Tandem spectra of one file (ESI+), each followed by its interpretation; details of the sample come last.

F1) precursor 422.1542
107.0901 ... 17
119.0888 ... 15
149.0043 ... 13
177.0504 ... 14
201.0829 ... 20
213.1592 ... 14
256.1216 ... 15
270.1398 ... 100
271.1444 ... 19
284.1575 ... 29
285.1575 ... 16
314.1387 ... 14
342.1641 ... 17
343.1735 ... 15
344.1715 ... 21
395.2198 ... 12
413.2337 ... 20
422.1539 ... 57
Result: Tentatively CC(C)c1nc(N(C)S(C)(=O)=O)nc(-c2ccc(F)cc2)c1C=CC1OCCO1 or a related isomer (C20H24FN3O4S, [M+H]+). A better scan would help confirm this. Estimated probability 0.52. Observed at 510 s.
Assigned peaks: 422.1539 = C20H25FN3O4S+ (precursor); 285.1575 = C17H21N2O2+ (C3H4FNO2S lost); 270.1398 = C16H17FN3+ (C4H8O4S lost); 213.1592 = C11H21N2O2+; 201.0829 = C12H10FN2+; 177.0504 = C6H10FN2OS+; 119.0888 = C6H15S+

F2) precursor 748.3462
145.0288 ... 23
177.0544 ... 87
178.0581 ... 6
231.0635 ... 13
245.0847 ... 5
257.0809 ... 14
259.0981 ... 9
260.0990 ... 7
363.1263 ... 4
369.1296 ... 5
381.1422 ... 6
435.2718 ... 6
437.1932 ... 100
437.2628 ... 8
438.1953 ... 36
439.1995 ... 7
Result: Candidate ion formulas, none certain: C45H50NO9+ (94% of fragment height). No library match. Observed at 514 s.

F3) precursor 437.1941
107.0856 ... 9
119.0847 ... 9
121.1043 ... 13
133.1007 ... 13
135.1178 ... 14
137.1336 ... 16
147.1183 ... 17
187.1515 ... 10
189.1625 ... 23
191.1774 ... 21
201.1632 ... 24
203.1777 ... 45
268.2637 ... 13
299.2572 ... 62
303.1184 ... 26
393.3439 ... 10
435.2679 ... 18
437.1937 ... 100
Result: Best ion formula, uncertain: C24H30NaO6+. A better scan would help confirm this. Estimated probability 0.81. Observed at 517 s.
Assigned peaks: 437.1937 = C24H30NaO6+ (precursor); 303.1184 = C15H20NaO5+ (C9H10O lost); 147.1183 = C11H15+; 137.1336 = C10H17+; 135.1178 = C10H15+; 107.0856 = C8H11+

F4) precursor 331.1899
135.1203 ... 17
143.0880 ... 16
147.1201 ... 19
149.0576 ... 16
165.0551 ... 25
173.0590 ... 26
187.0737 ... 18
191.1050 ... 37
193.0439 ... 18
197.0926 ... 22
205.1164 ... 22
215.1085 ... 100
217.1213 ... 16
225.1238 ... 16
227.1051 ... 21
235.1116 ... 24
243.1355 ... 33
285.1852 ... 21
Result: Tentatively Carnosol, CC(C)c1cc2c(c(O)c1O)C13CCCC(C)(C)C1CC2OC3=O (C20H26O4, [M+H]+). Much of the strong signal is not assigned to this ion. Observed at 519 s.

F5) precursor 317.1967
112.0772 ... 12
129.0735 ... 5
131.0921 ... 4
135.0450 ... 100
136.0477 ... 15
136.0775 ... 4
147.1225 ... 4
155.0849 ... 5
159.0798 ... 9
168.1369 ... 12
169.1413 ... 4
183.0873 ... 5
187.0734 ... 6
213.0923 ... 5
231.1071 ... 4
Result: Best ion formula, uncertain: C19H26NO3+. What was isolated is the M+1 isotope of that ion. Estimated probability 0.54. Observed at 521 s.

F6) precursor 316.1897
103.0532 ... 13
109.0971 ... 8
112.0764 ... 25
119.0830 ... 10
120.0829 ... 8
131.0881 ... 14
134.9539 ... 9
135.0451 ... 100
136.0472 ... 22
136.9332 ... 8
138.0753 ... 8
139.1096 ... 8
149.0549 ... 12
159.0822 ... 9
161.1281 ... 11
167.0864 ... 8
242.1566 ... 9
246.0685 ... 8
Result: Best ion formula, uncertain: C19H26NO3+. Estimated probability 0.56. Observed at 523 s.
Assigned peaks: 242.1566 = C16H20NO+ (C3H6O2 lost); 167.0864 = C13H11+ (C6H15NO3 lost); 159.0822 = C11H11O+ (C8H15NO2 lost); 135.0451 = C8H7O2+ (C11H19NO lost); 112.0764 = C6H10NO+; 103.0532 = C8H7+
Ranked candidates for C19H25NO3 [M+H]+: piperettine, O=C(CCCCC=Cc1ccc2c(c1)OCO2)N1CCCCC1 (0.19); 7-(1,3-benzodioxol-5-yl)-1-piperidin-1-ylhept-2-en-1-one, O=C(C=CCCCCc1ccc2c(c1)OCO2)N1CCCCC1 (0.03); not listed (0.78)

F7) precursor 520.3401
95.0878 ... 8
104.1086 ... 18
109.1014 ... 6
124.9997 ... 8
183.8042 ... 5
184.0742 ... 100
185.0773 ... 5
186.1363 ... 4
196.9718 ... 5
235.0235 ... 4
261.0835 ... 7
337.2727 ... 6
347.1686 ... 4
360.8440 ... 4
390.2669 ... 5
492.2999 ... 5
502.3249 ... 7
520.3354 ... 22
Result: A weak lead: LPC 18:2, C26H50NO7P, [M+H]+. Estimated probability 0.59. Observed at 531 s.
Assigned peaks: 520.3354 = C26H51NO7P+ (precursor); 502.3249 = C26H49NO6P+ (H2O lost); 390.2669 = C23H36NO4+ (C3H15O3P lost); 337.2727 = C21H37O3+ (C5H14NO4P lost); 124.9997 = C2H6O4P+; 109.1014 = C8H13+; 104.1086 = C5H14NO+

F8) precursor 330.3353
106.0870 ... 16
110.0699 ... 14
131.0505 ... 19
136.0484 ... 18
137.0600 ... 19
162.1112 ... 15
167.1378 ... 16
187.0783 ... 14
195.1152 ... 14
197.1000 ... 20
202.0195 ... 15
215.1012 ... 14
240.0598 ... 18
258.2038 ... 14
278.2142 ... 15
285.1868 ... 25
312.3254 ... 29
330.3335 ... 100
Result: Best ion formula, uncertain: C20H44NO2+. A better scan would help confirm this. Much of the strong signal is not assigned to this ion. Observed at 536 s.

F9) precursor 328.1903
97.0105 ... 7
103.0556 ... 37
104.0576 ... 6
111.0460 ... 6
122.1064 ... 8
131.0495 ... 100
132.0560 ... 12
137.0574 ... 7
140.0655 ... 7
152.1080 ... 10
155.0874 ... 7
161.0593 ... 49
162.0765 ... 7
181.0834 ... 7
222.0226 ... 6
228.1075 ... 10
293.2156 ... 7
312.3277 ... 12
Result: Best ion formula, uncertain: C20H26NO3+. Estimated probability 0.86. Observed at 539 s.
Assigned peaks: 161.0593 = C10H9O2+ (C10H17NO lost); 155.0874 = C12H11+ (C8H15NO3 lost); 152.1080 = C9H14NO+ (C11H12O2 lost); 131.0495 = C9H7O+ (C11H19NO2 lost); 111.0460 = C6H7O2+; 103.0556 = C8H7+

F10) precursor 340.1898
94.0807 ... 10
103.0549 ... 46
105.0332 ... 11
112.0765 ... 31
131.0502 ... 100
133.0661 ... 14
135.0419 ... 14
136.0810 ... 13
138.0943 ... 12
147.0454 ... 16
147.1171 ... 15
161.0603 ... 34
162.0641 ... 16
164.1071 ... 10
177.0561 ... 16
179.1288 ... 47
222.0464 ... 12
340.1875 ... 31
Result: Ion formula C21H26NO3+; adduct and structure open. Class: Benzodioxoles. A better scan would help confirm this. Estimated probability 0.97. Observed at 559 s.
Assigned peaks: 340.1875 = C21H26NO3+ (precursor); 177.0561 = C10H9O3+ (C11H17N lost); 164.1071 = C10H14NO+ (C11H12O2 lost); 161.0603 = C10H9O2+ (C11H17NO lost); 147.1171 = C11H15+ (C10H11NO3 lost); 147.0454 = C9H7O2+ (C12H19NO lost); 133.0661 = C9H9O+; 131.0502 = C9H7O+; 112.0765 = C6H10NO+; 105.0332 = C7H5O+; 103.0549 = C8H7+

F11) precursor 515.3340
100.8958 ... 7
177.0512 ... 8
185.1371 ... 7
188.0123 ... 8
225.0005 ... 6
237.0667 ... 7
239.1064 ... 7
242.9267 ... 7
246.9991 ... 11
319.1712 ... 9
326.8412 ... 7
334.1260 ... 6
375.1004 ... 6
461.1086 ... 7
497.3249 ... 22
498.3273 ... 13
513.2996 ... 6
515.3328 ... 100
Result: Best ion formula, uncertain: C29H48NaO6+. A better scan would help confirm this. Observed at 560 s.

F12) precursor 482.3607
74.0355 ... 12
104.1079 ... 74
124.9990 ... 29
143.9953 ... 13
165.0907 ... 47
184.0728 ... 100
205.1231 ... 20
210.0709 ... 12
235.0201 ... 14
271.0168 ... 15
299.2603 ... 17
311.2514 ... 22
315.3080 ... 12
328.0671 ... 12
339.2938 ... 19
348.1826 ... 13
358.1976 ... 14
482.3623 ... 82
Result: Likely the lipid LPC O-16:0 (C24H52NO6P, [M+H]+). A better scan would help confirm this. Estimated probability 0.84. Observed at 563 s.
Assigned peaks: 482.3623 = C24H53NO6P+ (precursor); 315.3080 = C23H39+ (CH14NO6P lost); 299.2603 = C18H35O3+ (C6H18NO3P lost); 205.1231 = C13H17O2+; 184.0728 = C5H15NO4P+; 165.0907 = C10H13O2+; 124.9990 = C2H6O4P+; 104.1079 = C5H14NO+

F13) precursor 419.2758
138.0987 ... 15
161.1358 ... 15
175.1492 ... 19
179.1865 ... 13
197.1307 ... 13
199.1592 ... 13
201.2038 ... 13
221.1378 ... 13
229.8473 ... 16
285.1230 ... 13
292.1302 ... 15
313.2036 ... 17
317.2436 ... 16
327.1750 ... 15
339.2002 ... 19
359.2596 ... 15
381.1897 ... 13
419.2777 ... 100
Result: Best ion formula, uncertain: C25H39O5+. A better scan would help confirm this. Much of the strong signal is not assigned to this ion. Observed at 570 s.

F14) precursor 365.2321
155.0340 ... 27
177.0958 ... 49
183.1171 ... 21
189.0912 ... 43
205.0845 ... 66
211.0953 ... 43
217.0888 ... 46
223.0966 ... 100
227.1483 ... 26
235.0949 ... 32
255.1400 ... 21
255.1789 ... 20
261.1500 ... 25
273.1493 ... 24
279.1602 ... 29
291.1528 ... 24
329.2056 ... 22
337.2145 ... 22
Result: Best ion formula, uncertain: C21H33O5+. Much of the strong signal is not assigned to this ion. Observed at 574 s.

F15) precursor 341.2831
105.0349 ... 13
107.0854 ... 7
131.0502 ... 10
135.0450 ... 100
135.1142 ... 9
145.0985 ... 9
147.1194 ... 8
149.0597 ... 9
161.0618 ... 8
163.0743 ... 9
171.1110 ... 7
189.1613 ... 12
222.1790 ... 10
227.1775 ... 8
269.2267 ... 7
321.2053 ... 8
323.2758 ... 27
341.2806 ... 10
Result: Ion formula C24H37O+; adduct and structure open. A better scan would help confirm this. Much of the strong signal is not assigned to this ion. Observed at 590 s.

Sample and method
Organism: Homo sapiens
Instrument: maXis
Study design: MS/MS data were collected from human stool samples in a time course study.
Method: maXis instrument, MS/MS
Material: stool
Data set: Human Stool Study from Human Stool
Repository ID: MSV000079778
